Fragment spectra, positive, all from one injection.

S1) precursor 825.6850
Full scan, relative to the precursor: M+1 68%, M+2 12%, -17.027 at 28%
642.5579 2
184.0729 100 C5H15NO4P+
146.9814 2
124.9996 2
86.0968 5 C5H12N+
A weak lead: SM 43:3;O2, C48H93N2O6P, [M+H]+. RT 688 s. Collision energy 25.

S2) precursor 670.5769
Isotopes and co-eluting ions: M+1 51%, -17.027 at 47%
385.2720 74
342.3082 68
341.3040 59
312.2390 45
311.2358 100
293.2255 84
131.0855 41 C10H11+
121.1012 39 C9H13+
119.0851 38 C9H11+
109.1013 38 C8H13+
97.1014 59 C7H13+
95.0859 59 C7H11+
83.0859 47 C6H11+
81.0703 46 C6H9+
Ion formula probably C43H76NO4+. RT 689 s. Collision energy 25.

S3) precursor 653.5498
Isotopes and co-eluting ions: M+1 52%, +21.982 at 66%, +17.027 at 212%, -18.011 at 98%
385.2742 17 C25H37O3+
311.2361 100 C22H31O+
293.2253 56
269.2254 26
227.1793 18 C17H23+
213.1636 14 C16H21+
121.1012 19 C9H13+
119.0856 14 C9H11+
109.1013 15 C8H13+
97.1014 26 C7H13+
95.0858 21 C7H11+
88.1124 36
83.0859 26 C6H11+
81.0703 25 C6H9+
Ion formula probably C43H73O4+. Likely class: Glycerolipids. RT 690 s. Collision energy 25.

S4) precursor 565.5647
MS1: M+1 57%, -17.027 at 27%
565.5661 40 precursor
547.5552 5 C36H71N2O+ (loss of H2O)
327.3362 59 C20H43N2O+
310.3096 100
309.3257 44 C20H41N2+
299.3049 56 C18H39N2O+
283.2051 3
282.2783 100
282.2414 2
281.2944 45 C18H37N2+
The ion is C36H73N2O2+. RT 690 s. Collision energy 25.

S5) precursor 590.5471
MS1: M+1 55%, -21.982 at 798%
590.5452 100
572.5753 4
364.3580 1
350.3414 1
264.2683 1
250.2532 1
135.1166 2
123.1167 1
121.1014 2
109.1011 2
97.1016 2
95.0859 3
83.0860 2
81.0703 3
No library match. Formula: undetermined. Fragments with one fitting formula: 135.1166 C10H15+, 123.1167 C9H15+, 121.1014 C9H13+, 109.1011 C8H13+, 97.1016 C7H13+, 95.0859 C7H11+, 83.0860 C6H11+, 81.0703 C6H9+. RT 691 s. Collision energy 25.

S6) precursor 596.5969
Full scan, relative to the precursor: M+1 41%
596.5966 100 precursor
340.3566 6 C22H46NO+
330.3352 1
312.3252 26
311.2936 19 C20H39O2+
301.2379 1
283.2627 4 C18H35O2+
149.1566 1
149.1420 1
The ion is C38H78NO3+. Likely class: Fatty Acyls. RT 693 s. Collision energy 25.

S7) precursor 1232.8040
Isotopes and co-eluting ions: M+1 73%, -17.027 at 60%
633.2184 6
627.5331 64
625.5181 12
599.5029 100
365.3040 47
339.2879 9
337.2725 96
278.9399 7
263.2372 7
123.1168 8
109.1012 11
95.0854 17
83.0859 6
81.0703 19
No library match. Formula: undetermined. Fragments with one fitting formula: 123.1168 C9H15+, 109.1012 C8H13+, 95.0854 C7H11+, 83.0859 C6H11+, 81.0703 C6H9+. RT 695 s. Collision energy 25.

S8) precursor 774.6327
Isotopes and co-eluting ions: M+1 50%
774.6370 5 precursor
185.0763 2
184.0729 100 C5H15NO4P+
86.0968 3
Likely the lipid PC O-36:1 (C44H88NO7P, [M+H]+). This scan alone may not settle the call. RT 695 s. Collision energy 25.

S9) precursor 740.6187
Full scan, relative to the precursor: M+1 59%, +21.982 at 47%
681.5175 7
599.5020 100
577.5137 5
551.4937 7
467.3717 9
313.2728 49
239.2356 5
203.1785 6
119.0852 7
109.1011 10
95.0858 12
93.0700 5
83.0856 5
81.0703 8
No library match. Formula: undetermined. Fragments with one fitting formula: 119.0852 C9H11+, 109.1011 C8H13+, 95.0858 C7H11+, 93.0700 C7H9+, 83.0856 C6H11+, 81.0703 C6H9+. RT 696 s. Collision energy 25.

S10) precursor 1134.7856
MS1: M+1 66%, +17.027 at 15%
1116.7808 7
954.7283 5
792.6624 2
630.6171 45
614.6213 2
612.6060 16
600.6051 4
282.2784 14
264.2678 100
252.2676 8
The ion is C60H112NO18+. RT 696 s. Collision energy 25.

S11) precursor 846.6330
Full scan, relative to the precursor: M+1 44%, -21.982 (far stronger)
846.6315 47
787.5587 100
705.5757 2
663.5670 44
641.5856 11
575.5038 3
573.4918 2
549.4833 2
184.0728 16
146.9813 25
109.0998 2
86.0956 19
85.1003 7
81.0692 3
The ion is C50H89NO7P+. This scan alone may not settle the call. RT 697 s. Collision energy 25.

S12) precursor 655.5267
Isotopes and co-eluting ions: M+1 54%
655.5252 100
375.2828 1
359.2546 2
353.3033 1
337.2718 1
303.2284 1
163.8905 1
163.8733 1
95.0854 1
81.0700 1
The ion is C40H72NaO5+. Another ion of the same compound would help confirm this. RT 698 s. Collision energy 25.

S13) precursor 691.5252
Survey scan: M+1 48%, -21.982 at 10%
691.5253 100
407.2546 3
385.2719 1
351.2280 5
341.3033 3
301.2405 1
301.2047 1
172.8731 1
Ion formula probably C43H72NaO5+. Another ion of the same compound would help confirm this. RT 698 s. Collision energy 25.

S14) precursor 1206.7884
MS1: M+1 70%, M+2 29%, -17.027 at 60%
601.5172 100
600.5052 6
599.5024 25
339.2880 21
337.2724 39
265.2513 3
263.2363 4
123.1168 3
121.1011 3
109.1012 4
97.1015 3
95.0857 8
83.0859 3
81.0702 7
Ion formula probably C63H118NO16P2+. Another ion of the same compound would help confirm this. Some main peaks are unassigned, so the spectrum may be mixed. RT 698 s. Collision energy 25.

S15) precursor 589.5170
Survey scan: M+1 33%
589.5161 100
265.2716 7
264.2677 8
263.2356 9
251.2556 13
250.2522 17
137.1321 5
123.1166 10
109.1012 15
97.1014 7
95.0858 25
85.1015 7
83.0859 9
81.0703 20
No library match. Formula: undetermined. Fragments with one fitting formula: 137.1321 C10H17+, 123.1166 C9H15+, 109.1012 C8H13+, 97.1014 C7H13+, 95.0858 C7H11+, 85.1015 C6H13+, 83.0859 C6H11+, 81.0703 C6H9+. RT 698 s. Collision energy 25.

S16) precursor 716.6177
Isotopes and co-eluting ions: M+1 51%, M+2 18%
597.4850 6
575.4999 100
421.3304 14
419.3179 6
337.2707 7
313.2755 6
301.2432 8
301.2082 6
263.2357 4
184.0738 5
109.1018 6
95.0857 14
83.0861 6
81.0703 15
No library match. Formula: undetermined. Fragments with one fitting formula: 109.1018 C8H13+, 95.0857 C7H11+, 83.0861 C6H11+, 81.0703 C6H9+. RT 699 s. Collision energy 25.

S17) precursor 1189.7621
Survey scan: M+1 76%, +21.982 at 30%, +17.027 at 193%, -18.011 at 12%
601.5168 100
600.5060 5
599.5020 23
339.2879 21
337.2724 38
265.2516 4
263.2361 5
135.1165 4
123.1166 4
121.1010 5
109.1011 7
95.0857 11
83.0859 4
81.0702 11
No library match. Formula: undetermined. Fragments with one fitting formula: 109.1011 C8H13+, 95.0857 C7H11+, 81.0702 C6H9+. RT 700 s. Collision energy 25.

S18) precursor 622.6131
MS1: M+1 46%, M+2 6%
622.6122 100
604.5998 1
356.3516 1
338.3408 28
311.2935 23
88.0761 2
The ion is C40H80NO3+. RT 702 s. Collision energy 25.

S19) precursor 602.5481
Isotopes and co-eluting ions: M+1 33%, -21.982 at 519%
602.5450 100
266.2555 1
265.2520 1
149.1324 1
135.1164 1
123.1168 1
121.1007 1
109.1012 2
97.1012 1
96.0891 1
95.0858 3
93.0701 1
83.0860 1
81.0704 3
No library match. Formula: undetermined. Fragments with one fitting formula: 149.1324 C11H17+, 135.1164 C10H15+, 123.1168 C9H15+, 121.1007 C9H13+, 109.1012 C8H13+, 97.1012 C7H13+, 95.0858 C7H11+, 93.0701 C7H9+, 83.0860 C6H11+, 81.0704 C6H9+. RT 702 s. Collision energy 25.

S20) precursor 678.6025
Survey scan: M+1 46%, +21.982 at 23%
573.4870 67
407.3152 100 C25H43O4+
381.2989 91 C23H41O4+
301.2472 8
301.2111 12
263.2366 8 C18H31O+
237.2224 7 C16H29O+
184.0730 22 C9H12O4+•
135.1163 13 C10H15+
121.1010 7 C9H13+
109.1016 11 C8H13+
95.0858 20 C7H11+
83.0861 9 C6H11+
81.0702 21 C6H9+
Ion formula probably C42H80NO5+. RT 702 s. Collision energy 25.

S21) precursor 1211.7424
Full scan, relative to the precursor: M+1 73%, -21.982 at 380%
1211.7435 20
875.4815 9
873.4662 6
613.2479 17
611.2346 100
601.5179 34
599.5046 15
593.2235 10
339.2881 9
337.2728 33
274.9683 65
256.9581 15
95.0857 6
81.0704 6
Ion formula probably C63H114NaO16P2+. Another ion of the same compound would help confirm this. Some main peaks are unassigned, so the spectrum may be mixed. RT 702 s. Collision energy 25.

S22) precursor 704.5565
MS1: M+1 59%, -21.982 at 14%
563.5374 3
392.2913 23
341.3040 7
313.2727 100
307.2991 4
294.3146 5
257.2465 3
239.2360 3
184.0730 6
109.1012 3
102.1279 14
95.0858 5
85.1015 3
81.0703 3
A weak lead: PE O-34:1, C39H78NO7P, [M+H]+. RT 703 s. Collision energy 25.

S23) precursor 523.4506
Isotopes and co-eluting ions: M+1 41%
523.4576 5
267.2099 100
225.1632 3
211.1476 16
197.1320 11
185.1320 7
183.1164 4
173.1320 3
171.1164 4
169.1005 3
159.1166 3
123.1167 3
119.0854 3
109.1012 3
The ion is C36H59O2+. RT 703 s. Collision energy 25.

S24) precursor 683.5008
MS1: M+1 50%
359.0264 78
338.2766 50
337.2717 64
191.1066 40 C12H15O2+
151.0752 100 C9H11O2+
135.1162 34 C10H15+
123.1164 35 C9H15+
121.1009 34 C9H13+
109.1012 46 C8H13+
105.0698 32 C8H9+
97.1013 36 C7H13+
95.0857 91 C7H11+
93.0704 43 C7H9+
81.0704 85 C6H9+
Ion formula probably C41H72KO5+. RT 705 s. Collision energy 25.

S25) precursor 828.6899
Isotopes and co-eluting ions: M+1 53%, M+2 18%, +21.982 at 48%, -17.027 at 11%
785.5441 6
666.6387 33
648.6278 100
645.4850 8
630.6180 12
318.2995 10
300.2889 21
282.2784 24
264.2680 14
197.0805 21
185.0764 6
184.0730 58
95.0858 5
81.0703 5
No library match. Formula: undetermined. Losses from the precursor: C6H10O5 to 666.6387, C6H12O6 to 648.6278. Fragments with one fitting formula: 95.0858 C7H11+, 81.0703 C6H9+. RT 705 s. Collision energy 25.

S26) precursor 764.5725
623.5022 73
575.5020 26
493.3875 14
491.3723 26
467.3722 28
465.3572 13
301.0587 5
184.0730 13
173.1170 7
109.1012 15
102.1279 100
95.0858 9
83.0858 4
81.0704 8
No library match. Formula: undetermined. Fragments with one fitting formula: 109.1012 C8H13+, 102.1279 C6H16N+, 95.0858 C7H11+, 81.0704 C6H9+. The spectrum may be mixed. RT 706 s. Collision energy 25.

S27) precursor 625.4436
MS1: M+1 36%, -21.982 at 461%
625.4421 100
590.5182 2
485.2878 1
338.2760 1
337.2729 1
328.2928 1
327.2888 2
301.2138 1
The ion is C37H62NaO6+. Another ion of the same compound would help confirm this. RT 706 s. Collision energy 25.

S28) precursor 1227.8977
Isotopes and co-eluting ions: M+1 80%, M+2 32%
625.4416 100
The ion is C74H124NaO12+. Another ion of the same compound would help confirm this. Some main peaks are unassigned, so the spectrum may be mixed. RT 707 s. Collision energy 25.

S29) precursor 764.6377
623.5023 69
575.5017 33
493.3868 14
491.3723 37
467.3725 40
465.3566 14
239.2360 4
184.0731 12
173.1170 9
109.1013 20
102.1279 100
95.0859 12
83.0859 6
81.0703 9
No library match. Formula: undetermined. Fragments with one fitting formula: 109.1013 C8H13+, 102.1279 C6H16N+, 95.0859 C7H11+, 83.0859 C6H11+, 81.0703 C6H9+. The spectrum may be mixed. RT 707 s. Collision energy 25.

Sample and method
Acquired on: Thermo Q Exactive Plus Orbitrap
Sample: method: positive mode, reversed phase C18; run type: pooled QC; chromatography: Reversed phase; ACQUITY UPLC CSH C18 (100 x 2.1mm,1.7um); material: Liver
Title: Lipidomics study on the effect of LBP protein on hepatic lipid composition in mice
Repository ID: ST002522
